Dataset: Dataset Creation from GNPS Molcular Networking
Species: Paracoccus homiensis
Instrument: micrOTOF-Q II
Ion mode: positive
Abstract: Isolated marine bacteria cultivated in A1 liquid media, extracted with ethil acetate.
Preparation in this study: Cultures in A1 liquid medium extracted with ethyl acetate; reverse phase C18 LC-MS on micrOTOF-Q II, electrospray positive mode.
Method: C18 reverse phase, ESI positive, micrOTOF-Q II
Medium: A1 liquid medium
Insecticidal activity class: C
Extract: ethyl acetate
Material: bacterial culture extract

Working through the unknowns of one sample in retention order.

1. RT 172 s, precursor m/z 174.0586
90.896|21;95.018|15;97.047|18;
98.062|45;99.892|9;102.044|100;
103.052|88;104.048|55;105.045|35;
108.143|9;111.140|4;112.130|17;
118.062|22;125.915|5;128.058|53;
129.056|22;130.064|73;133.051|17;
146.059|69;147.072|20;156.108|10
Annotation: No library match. No confident formula.

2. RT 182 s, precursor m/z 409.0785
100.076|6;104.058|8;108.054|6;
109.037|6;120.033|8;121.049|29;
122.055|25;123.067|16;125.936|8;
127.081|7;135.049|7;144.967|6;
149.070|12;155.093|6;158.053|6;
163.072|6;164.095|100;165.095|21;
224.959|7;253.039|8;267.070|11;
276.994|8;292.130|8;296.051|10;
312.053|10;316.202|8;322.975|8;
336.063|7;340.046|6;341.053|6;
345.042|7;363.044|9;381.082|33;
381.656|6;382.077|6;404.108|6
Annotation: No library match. No confident formula. Losses from the precursor: CO to 381.082. Low-mass fragments fit 100.076 C5H10NO+.

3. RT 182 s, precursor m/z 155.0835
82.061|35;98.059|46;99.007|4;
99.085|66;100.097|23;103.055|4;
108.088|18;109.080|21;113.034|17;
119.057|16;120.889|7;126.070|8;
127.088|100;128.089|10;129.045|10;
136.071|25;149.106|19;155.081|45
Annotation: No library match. No confident formula. Losses from the precursor: CO to 127.088.
